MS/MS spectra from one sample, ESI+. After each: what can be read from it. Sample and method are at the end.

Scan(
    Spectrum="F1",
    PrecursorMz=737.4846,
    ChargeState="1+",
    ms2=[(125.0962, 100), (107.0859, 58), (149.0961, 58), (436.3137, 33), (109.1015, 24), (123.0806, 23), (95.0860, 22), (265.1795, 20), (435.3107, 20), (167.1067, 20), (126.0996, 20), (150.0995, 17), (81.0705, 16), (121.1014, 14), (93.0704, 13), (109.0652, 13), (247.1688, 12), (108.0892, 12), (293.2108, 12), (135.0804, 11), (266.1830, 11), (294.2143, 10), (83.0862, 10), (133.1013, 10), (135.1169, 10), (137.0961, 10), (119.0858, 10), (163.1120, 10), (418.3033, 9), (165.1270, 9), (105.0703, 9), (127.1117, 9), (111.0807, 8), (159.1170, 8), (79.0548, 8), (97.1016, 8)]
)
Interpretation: Ranked ion formulas (unconfirmed): C41H69O11+ (score 0.18, explains 78%). Fragments with one fitting formula: 163.1120 C11H15O+, 159.1170 C12H15+, 149.0961 C10H13O+, 137.0961 C9H13O+, 135.1169 C10H15+, 135.0804 C9H11O+, 133.1013 C10H13+, 127.1117 C8H15O+, 125.0962 C8H13O+, 123.0806 C8H11O+, 121.1014 C9H13+, 119.0858 C9H11+, 111.0807 C7H11O+, 109.1015 C8H13+, 109.0652 C7H9O+, 107.0859 C8H11+, 105.0703 C8H9+, 97.1016 C7H13+, 95.0860 C7H11+, 93.0704 C7H9+, 81.0705 C6H9+, 79.0548 C6H7+. RT 773 s.

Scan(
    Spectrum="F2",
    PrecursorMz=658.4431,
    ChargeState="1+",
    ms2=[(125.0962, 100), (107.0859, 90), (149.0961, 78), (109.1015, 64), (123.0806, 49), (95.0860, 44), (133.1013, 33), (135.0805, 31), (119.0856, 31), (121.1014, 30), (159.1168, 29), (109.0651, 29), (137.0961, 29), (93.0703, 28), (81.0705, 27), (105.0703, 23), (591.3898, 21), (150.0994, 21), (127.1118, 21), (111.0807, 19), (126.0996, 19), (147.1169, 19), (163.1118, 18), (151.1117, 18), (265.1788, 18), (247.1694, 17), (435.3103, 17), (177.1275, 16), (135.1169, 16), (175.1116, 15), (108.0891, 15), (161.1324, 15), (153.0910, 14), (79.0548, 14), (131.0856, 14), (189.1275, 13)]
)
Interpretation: Ranked ion formulas (unconfirmed): C35H65NO8P+ (score 0.31, explains 96%). Fragments with one fitting formula: 163.1118 C11H15O+, 161.1324 C12H17+, 159.1168 C12H15+, 151.1117 C10H15O+, 149.0961 C10H13O+, 147.1169 C11H15+, 137.0961 C9H13O+, 135.1169 C10H15+, 135.0805 C9H11O+, 133.1013 C10H13+, 131.0856 C10H11+, 127.1118 C8H15O+, 125.0962 C8H13O+, 123.0806 C8H11O+, 121.1014 C9H13+, 119.0856 C9H11+, 111.0807 C7H11O+, 109.1015 C8H13+, 109.0651 C7H9O+, 107.0859 C8H11+, 105.0703 C8H9+, 95.0860 C7H11+, 93.0703 C7H9+, 81.0705 C6H9+, 79.0548 C6H7+. RT 762 s.

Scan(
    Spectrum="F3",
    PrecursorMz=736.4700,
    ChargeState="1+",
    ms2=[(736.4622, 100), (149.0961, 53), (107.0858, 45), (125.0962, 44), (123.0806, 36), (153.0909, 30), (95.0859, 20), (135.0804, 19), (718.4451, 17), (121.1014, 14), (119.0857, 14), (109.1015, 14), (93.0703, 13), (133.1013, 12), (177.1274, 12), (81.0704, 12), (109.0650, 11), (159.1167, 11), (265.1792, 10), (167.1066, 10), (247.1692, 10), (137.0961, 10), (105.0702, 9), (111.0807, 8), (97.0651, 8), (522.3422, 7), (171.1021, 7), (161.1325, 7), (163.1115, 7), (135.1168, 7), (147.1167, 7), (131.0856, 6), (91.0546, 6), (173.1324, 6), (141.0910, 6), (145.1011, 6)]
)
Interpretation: Ranked ion formulas (unconfirmed): C33H70NO16+ (score 0.09, explains 92%). Fragments with one fitting formula: 173.1324 C13H17+, 171.1021 C9H15O3+, 163.1115 C11H15O+, 161.1325 C12H17+, 159.1167 C12H15+, 149.0961 C10H13O+, 147.1167 C11H15+, 145.1011 C11H13+, 141.0910 C8H13O2+, 137.0961 C9H13O+, 135.1168 C10H15+, 135.0804 C9H11O+, 133.1013 C10H13+, 131.0856 C10H11+, 125.0962 C8H13O+, 123.0806 C8H11O+, 121.1014 C9H13+, 119.0857 C9H11+, 111.0807 C7H11O+, 109.1015 C8H13+, 109.0650 C7H9O+, 107.0858 C8H11+, 105.0702 C8H9+, 97.0651 C6H9O+, 95.0859 C7H11+, 93.0703 C7H9+, 91.0546 C7H7+, 81.0704 C6H9+. RT 782 s.

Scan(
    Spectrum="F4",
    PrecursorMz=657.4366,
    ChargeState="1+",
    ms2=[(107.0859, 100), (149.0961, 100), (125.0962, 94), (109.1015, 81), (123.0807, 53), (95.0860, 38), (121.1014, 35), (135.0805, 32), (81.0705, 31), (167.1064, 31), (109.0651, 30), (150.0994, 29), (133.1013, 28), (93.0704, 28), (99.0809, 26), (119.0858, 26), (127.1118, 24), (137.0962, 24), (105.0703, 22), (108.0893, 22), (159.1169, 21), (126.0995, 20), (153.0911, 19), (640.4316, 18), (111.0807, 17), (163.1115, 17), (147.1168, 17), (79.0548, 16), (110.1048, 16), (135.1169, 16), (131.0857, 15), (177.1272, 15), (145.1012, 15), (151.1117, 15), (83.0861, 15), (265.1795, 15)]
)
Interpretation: [M+H]+ of C39H60O8; a weak lead is C=CC=CCCC1OC2CCC3(C)OC4C(O)CC5(C)OC(CCC=C(C)C(C)=CC=O)C(C)CC5OC4CC3OC2CCC1(C)O or something close to it. RT 783 s.
Structure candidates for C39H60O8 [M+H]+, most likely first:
  C=CC=CCCC1OC2CCC3(C)OC4C(O)CC5(C)OC(CCC=C(C)C(C)=CC=O)C(C)CC5OC4CC3OC2CCC1(C)O, p=21%
  C=CC=CCCC1CC(C)(O)CC2OC3CC4OC5CC(C)C(CCC=C(C)C(C)=CC=O)OC5(C)CC(O)C4OC3(C)CCC2O1, p=10%
  not listed, p=69%
Annotated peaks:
  79.0548 C6H7+
  81.0705 C6H9+
  83.0861 C6H11+
  93.0704 C7H9+
  95.0860 C7H11+
  99.0809 C6H11O+
  105.0703 C8H9+
  107.0859 C8H11+
  109.0651 C7H9O+
  109.1015 C8H13+
  111.0807 C7H11O+
  119.0858 C9H11+
  121.1014 C9H13+
  123.0807 C8H11O+
  125.0962 C8H13O+
  127.1118 C8H15O+
  131.0857 C10H11+
  133.1013 C10H13+
  135.0805 C9H11O+
  135.1169 C10H15+
  137.0962 C9H13O+
  145.1012 C11H13+
  147.1168 C11H15+
  149.0961 C10H13O+
  151.1117 C10H15O+
  153.0911 C9H13O2+
  159.1169 C12H15+
  163.1115 C11H15O+
  167.1064 C10H15O2+
  177.1272 C12H17O+
  265.1795 C16H25O3+

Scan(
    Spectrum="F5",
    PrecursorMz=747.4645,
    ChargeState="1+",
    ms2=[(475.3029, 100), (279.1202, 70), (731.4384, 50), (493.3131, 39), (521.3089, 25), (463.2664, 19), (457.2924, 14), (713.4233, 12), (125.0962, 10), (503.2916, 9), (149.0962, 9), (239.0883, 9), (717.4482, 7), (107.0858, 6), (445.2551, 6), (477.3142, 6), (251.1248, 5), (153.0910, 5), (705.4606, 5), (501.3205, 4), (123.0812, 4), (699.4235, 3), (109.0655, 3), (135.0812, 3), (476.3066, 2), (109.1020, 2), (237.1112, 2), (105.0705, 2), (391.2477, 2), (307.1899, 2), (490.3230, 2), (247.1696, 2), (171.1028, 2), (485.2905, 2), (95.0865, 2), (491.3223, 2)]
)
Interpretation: Likely Nigericin, COC1CC(CC2CCC(C)C(C(C)C(=O)O)O2)OC2(OC(C)(C3CCC(C)(C4OC(C5OC(O)(CO)C(C)CC5C)CC4C)O3)CC2C)C1C or a close isomer (C40H68O11, [M+Na]+). RT 786 s.
Annotated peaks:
  107.0858 C8H11+
  125.0962 C8H13O+
  149.0962 C10H13O+
  153.0910 C9H13O2+
  251.1248 C12H20NaO4+
  279.1202 C13H20NaO5+
  457.2924 C26H42NaO5+
  463.2664 C24H40NaO7+
  475.3029 C26H44NaO6+
  493.3131 C26H46NaO7+
  521.3089 C27H46NaO8+

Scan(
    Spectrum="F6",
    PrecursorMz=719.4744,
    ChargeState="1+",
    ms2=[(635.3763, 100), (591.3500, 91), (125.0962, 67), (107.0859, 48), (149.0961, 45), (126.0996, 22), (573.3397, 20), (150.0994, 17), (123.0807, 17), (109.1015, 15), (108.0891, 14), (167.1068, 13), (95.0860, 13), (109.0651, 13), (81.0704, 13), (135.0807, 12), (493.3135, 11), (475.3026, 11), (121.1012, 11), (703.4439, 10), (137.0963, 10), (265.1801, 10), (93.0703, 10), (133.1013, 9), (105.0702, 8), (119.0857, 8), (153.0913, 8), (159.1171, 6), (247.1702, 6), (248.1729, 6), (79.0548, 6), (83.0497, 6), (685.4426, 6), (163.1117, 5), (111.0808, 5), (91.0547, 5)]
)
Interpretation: Fragments with one fitting formula: 163.1117 C11H15O+, 159.1171 C12H15+, 153.0913 C9H13O2+, 149.0961 C10H13O+, 137.0963 C9H13O+, 135.0807 C9H11O+, 133.1013 C10H13+, 125.0962 C8H13O+, 123.0807 C8H11O+, 121.1012 C9H13+, 119.0857 C9H11+, 111.0808 C7H11O+, 109.1015 C8H13+, 109.0651 C7H9O+, 107.0859 C8H11+, 105.0702 C8H9+, 95.0860 C7H11+, 93.0703 C7H9+, 91.0547 C7H7+, 83.0497 C5H7O+, 81.0704 C6H9+, 79.0548 C6H7+. RT 772 s.

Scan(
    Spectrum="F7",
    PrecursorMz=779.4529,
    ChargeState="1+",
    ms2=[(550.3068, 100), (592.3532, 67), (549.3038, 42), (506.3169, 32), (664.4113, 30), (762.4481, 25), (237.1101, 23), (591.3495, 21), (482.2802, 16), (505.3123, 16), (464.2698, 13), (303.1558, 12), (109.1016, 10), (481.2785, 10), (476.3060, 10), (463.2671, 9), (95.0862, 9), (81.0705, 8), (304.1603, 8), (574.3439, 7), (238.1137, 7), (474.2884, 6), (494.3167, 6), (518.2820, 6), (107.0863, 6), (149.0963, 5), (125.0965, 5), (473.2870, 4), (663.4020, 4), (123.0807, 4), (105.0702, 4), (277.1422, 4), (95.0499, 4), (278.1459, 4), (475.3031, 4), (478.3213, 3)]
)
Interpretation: Fragments with one fitting formula: 149.0963 C10H13O+, 125.0965 C8H13O+, 109.1016 C8H13+. RT 761 s.

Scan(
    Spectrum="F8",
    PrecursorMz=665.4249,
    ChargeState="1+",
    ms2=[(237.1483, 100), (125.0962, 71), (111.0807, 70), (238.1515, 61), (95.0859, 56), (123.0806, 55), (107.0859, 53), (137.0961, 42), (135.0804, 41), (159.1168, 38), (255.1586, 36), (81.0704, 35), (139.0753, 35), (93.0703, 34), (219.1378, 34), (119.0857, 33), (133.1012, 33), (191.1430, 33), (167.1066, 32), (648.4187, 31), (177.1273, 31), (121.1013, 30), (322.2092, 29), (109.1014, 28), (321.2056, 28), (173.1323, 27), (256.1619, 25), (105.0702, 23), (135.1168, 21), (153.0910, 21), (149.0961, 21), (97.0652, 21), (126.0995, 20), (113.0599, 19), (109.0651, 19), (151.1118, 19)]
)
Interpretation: Ion formula probably C37H61O10+. RT 775 s.
Annotated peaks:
  81.0704 C6H9+
  93.0703 C7H9+
  95.0859 C7H11+
  97.0652 C6H9O+
  105.0702 C8H9+
  107.0859 C8H11+
  109.0651 C7H9O+
  109.1014 C8H13+
  111.0807 C7H11O+
  113.0599 C6H9O2+
  119.0857 C9H11+
  121.1013 C9H13+
  123.0806 C8H11O+
  125.0962 C8H13O+
  133.1012 C10H13+
  135.0804 C9H11O+
  135.1168 C10H15+
  137.0961 C9H13O+
  139.0753 C8H11O2+
  149.0961 C10H13O+
  151.1118 C10H15O+
  153.0910 C9H13O2+
  159.1168 C12H15+
  167.1066 C10H15O2+
  173.1323 C13H17+
  177.1273 C12H17O+
  191.1430 C13H19O+
  219.1378 C14H19O2+
  237.1483 C14H21O3+
  255.1586 C14H23O4+
  321.2056 C19H29O4+

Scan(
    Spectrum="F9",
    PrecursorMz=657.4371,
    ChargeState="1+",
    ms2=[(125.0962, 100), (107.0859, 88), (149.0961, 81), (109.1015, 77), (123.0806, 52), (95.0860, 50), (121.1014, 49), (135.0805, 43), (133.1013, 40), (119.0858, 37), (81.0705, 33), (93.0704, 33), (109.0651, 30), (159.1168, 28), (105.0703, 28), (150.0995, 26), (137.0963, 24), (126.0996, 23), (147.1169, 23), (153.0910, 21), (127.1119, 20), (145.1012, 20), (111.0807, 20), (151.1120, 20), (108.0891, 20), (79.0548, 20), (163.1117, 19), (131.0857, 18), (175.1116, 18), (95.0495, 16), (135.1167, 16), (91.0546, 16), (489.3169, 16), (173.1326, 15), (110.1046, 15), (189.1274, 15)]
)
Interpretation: [M+H]+ of C39H60O8; a weak lead is C=CC=CCCC1OC2CCC3(C)OC4C(O)CC5(C)OC(CCC=C(C)C(C)=CC=O)C(C)CC5OC4CC3OC2CCC1(C)O or something close to it. RT 765 s.
Structure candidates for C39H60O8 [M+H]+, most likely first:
  C=CC=CCCC1OC2CCC3(C)OC4C(O)CC5(C)OC(CCC=C(C)C(C)=CC=O)C(C)CC5OC4CC3OC2CCC1(C)O, p=21%
  C=CC=CCCC1CC(C)(O)CC2OC3CC4OC5CC(C)C(CCC=C(C)C(C)=CC=O)OC5(C)CC(O)C4OC3(C)CCC2O1, p=10%
  not listed, p=69%
Annotated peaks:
  79.0548 C6H7+
  81.0705 C6H9+
  91.0546 C7H7+
  93.0704 C7H9+
  95.0495 C6H7O+
  95.0860 C7H11+
  105.0703 C8H9+
  107.0859 C8H11+
  109.0651 C7H9O+
  109.1015 C8H13+
  111.0807 C7H11O+
  119.0858 C9H11+
  121.1014 C9H13+
  123.0806 C8H11O+
  125.0962 C8H13O+
  127.1119 C8H15O+
  131.0857 C10H11+
  133.1013 C10H13+
  135.0805 C9H11O+
  135.1167 C10H15+
  137.0963 C9H13O+
  145.1012 C11H13+
  147.1169 C11H15+
  149.0961 C10H13O+
  151.1120 C10H15O+
  153.0910 C9H13O2+
  159.1168 C12H15+
  163.1117 C11H15O+
  173.1326 C13H17+
  175.1116 C12H15O+
  189.1274 C13H17O+

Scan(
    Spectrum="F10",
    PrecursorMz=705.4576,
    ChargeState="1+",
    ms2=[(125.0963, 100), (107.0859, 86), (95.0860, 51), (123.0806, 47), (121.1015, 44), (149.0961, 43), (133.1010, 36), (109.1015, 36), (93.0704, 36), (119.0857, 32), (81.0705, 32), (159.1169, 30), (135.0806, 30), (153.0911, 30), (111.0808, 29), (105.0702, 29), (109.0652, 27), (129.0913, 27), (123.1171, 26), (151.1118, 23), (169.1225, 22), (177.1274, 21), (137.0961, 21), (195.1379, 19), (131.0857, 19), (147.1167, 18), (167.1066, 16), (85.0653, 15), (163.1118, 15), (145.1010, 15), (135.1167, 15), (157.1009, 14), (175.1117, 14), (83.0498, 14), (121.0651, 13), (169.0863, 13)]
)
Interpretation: Ion formula probably C40H65O10+. RT 762 s.
Annotated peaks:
  81.0705 C6H9+
  83.0498 C5H7O+
  85.0653 C5H9O+
  93.0704 C7H9+
  95.0860 C7H11+
  105.0702 C8H9+
  107.0859 C8H11+
  109.0652 C7H9O+
  109.1015 C8H13+
  111.0808 C7H11O+
  119.0857 C9H11+
  121.0651 C8H9O+
  121.1015 C9H13+
  123.0806 C8H11O+
  123.1171 C9H15+
  125.0963 C8H13O+
  129.0913 C7H13O2+
  131.0857 C10H11+
  133.1010 C10H13+
  135.0806 C9H11O+
  135.1167 C10H15+
  137.0961 C9H13O+
  145.1010 C11H13+
  147.1167 C11H15+
  149.0961 C10H13O+
  151.1118 C10H15O+
  153.0911 C9H13O2+
  157.1009 C12H13+
  159.1169 C12H15+
  163.1118 C11H15O+
  167.1066 C10H15O2+
  169.0863 C9H13O3+
  169.1225 C10H17O2+
  175.1117 C12H15O+
  177.1274 C12H17O+
  195.1379 C12H19O2+

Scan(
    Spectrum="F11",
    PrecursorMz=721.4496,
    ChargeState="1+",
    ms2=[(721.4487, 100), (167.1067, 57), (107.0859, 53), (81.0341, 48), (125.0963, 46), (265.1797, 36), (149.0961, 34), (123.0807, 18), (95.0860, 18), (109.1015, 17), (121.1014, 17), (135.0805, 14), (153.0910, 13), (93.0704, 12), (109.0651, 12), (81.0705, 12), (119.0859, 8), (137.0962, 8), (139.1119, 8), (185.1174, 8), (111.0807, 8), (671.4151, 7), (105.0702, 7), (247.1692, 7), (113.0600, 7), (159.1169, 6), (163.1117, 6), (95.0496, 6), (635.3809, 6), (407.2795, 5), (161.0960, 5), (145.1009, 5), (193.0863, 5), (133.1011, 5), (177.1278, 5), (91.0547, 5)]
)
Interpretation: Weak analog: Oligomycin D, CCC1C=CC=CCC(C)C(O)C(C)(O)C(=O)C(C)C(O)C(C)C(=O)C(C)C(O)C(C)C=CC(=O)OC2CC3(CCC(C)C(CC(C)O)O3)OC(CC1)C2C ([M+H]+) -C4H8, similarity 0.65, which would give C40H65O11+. Ranked ion formulas (unconfirmed): C33H70O14P+ (score 0.55, explains 100%); C38H66NaO11+ (score 0.17, explains 100%). If right, neutral C33H69O14P, [M+H]+. Assuming C33H70O14P+: peaks explained: 671.4151 C32H64O12P+, 265.1797 C16H25O3+, 247.1692 C16H23O2+, 193.0863 C11H13O3+, 185.1174 C10H17O3+, 177.1278 C12H17O+, 167.1067 C10H15O2+, 163.1117 C11H15O+, 161.0960 C11H13O+, 159.1169 C12H15+, 153.0910 C9H13O2+, 149.0961 C10H13O+, 145.1009 C11H13+, 139.1119 C9H15O+, 137.0962 C9H13O+, 135.0805 C9H11O+, 133.1011 C10H13+, 125.0963 C8H13O+, 123.0807 C8H11O+, 121.1014 C9H13+, 119.0859 C9H11+, 113.0600 C6H9O2+, 111.0807 C7H11O+, 109.1015 C8H13+, 109.0651 C7H9O+, 107.0859 C8H11+, 105.0702 C8H9+, 95.0860 C7H11+, 95.0496 C6H7O+, 93.0704 C7H9+, 91.0547 C7H7+, 81.0705 C6H9+, 81.0341 C5H5O+. RT 786 s.

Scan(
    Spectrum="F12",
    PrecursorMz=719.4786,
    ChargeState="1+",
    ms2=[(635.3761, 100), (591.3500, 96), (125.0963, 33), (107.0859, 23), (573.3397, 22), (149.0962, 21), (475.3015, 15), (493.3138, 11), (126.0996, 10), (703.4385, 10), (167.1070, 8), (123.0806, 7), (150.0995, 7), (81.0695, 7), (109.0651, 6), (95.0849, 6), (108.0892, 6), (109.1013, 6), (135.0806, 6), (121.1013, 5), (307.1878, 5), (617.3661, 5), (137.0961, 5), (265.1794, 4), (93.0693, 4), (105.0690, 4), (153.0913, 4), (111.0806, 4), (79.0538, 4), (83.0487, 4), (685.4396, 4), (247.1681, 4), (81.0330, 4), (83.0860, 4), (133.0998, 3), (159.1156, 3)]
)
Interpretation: Fragments with one fitting formula: 167.1070 C10H15O2+, 149.0962 C10H13O+, 135.0806 C9H11O+, 125.0963 C8H13O+, 123.0806 C8H11O+, 121.1013 C9H13+, 109.1013 C8H13+, 109.0651 C7H9O+, 107.0859 C8H11+. RT 772 s.

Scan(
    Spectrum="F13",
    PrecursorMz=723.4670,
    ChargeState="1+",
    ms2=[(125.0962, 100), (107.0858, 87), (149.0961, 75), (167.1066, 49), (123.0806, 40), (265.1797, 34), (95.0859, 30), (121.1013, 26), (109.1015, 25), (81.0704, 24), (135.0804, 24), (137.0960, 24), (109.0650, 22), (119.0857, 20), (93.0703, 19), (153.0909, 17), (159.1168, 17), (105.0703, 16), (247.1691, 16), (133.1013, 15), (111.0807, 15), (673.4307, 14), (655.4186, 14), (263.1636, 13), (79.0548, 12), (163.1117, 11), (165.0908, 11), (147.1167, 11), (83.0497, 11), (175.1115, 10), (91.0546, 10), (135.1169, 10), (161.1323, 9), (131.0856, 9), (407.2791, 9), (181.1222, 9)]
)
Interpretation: Ion formula probably C40H67O11+. RT 767 s.
Annotated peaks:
  79.0548 C6H7+
  81.0704 C6H9+
  83.0497 C5H7O+
  91.0546 C7H7+
  93.0703 C7H9+
  95.0859 C7H11+
  105.0703 C8H9+
  107.0858 C8H11+
  109.0650 C7H9O+
  109.1015 C8H13+
  111.0807 C7H11O+
  119.0857 C9H11+
  121.1013 C9H13+
  123.0806 C8H11O+
  125.0962 C8H13O+
  131.0856 C10H11+
  133.1013 C10H13+
  135.0804 C9H11O+
  135.1169 C10H15+
  137.0960 C9H13O+
  147.1167 C11H15+
  149.0961 C10H13O+
  153.0909 C9H13O2+
  159.1168 C12H15+
  161.1323 C12H17+
  163.1117 C11H15O+
  165.0908 C10H13O2+
  167.1066 C10H15O2+
  175.1115 C12H15O+
  181.1222 C11H17O2+
  247.1691 C16H23O2+
  263.1636 C16H23O3+
  265.1797 C16H25O3+
  407.2791 C24H39O5+
  673.4307 C39H61O9+ loss of CH6O2

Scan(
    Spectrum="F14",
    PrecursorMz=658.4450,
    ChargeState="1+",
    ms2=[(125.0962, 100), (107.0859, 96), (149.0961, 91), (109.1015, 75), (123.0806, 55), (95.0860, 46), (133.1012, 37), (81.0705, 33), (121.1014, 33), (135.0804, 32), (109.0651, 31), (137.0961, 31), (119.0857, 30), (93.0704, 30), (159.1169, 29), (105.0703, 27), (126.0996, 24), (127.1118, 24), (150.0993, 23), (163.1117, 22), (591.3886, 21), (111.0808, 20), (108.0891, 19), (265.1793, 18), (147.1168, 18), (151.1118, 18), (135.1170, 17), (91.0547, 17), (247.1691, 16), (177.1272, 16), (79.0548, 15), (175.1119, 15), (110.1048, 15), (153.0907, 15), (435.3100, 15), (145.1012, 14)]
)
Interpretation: Ranked ion formulas (unconfirmed): C35H65NO8P+ (score 0.30, explains 92%). Fragments with one fitting formula: 163.1117 C11H15O+, 159.1169 C12H15+, 151.1118 C10H15O+, 149.0961 C10H13O+, 147.1168 C11H15+, 145.1012 C11H13+, 137.0961 C9H13O+, 135.1170 C10H15+, 135.0804 C9H11O+, 133.1012 C10H13+, 127.1118 C8H15O+, 125.0962 C8H13O+, 123.0806 C8H11O+, 121.1014 C9H13+, 119.0857 C9H11+, 111.0808 C7H11O+, 109.1015 C8H13+, 109.0651 C7H9O+, 107.0859 C8H11+, 105.0703 C8H9+, 95.0860 C7H11+, 93.0704 C7H9+, 91.0547 C7H7+, 81.0705 C6H9+, 79.0548 C6H7+. Possible markers: 91.0547 (benzyl or tropylium). RT 762 s.

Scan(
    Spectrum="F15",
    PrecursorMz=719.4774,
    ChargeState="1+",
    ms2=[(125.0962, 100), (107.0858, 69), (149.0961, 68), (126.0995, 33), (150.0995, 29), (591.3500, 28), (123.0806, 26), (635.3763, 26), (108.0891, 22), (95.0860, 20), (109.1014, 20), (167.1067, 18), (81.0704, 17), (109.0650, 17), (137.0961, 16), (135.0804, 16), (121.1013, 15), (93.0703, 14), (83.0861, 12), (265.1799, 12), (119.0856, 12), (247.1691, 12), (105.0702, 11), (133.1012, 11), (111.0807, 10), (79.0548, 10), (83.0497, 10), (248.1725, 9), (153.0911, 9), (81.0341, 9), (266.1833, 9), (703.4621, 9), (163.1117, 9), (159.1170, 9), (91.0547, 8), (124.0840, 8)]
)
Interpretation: Ranked ion formulas (unconfirmed): C34H71O15+ (score 0.10, explains 74%). Fragments with one fitting formula: 163.1117 C11H15O+, 159.1170 C12H15+, 149.0961 C10H13O+, 137.0961 C9H13O+, 135.0804 C9H11O+, 133.1012 C10H13+, 125.0962 C8H13O+, 123.0806 C8H11O+, 121.1013 C9H13+, 119.0856 C9H11+, 111.0807 C7H11O+, 109.1014 C8H13+, 109.0650 C7H9O+, 107.0858 C8H11+, 105.0702 C8H9+, 95.0860 C7H11+, 93.0703 C7H9+, 91.0547 C7H7+, 83.0861 C6H11+, 83.0497 C5H7O+, 81.0704 C6H9+, 81.0341 C5H5O+, 79.0548 C6H7+. RT 770 s.

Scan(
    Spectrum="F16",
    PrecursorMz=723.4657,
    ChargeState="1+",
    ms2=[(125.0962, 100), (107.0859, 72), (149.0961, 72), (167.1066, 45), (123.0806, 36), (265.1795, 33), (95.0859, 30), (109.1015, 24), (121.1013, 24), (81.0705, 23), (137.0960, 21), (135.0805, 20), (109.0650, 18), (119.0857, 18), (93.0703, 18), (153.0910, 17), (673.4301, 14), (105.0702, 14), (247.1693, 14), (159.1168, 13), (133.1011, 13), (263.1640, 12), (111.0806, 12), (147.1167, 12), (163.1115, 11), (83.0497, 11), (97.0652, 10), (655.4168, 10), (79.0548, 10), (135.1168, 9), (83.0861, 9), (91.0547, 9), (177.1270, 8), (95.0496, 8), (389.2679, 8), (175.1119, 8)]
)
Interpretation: Ion formula probably C40H67O11+. RT 768 s.
Annotated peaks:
  79.0548 C6H7+
  81.0705 C6H9+
  83.0497 C5H7O+
  83.0861 C6H11+
  91.0547 C7H7+
  93.0703 C7H9+
  95.0496 C6H7O+
  95.0859 C7H11+
  97.0652 C6H9O+
  105.0702 C8H9+
  107.0859 C8H11+
  109.0650 C7H9O+
  109.1015 C8H13+
  111.0806 C7H11O+
  119.0857 C9H11+
  121.1013 C9H13+
  123.0806 C8H11O+
  125.0962 C8H13O+
  133.1011 C10H13+
  135.0805 C9H11O+
  135.1168 C10H15+
  137.0960 C9H13O+
  147.1167 C11H15+
  149.0961 C10H13O+
  153.0910 C9H13O2+
  159.1168 C12H15+
  163.1115 C11H15O+
  167.1066 C10H15O2+
  175.1119 C12H15O+
  177.1270 C12H17O+
  247.1693 C16H23O2+
  263.1640 C16H23O3+
  265.1795 C16H25O3+

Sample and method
Sample origin: Streptomyces sp. 11-1-2
MS platform: Q Exactive
Medium: yeast extract-malt extract-starch agar
Genotype: wild type
Material: agar culture ethyl acetate extract
Strain: 11-1-2
Time: 14 days
Data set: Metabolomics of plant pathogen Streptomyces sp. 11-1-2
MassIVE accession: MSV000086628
